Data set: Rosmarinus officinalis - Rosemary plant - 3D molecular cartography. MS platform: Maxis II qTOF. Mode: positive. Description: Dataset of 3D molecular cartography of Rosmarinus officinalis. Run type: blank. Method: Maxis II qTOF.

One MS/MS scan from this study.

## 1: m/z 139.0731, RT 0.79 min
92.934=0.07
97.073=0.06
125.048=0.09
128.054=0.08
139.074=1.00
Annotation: Best ion formula, uncertain: C6H12NaO2+.
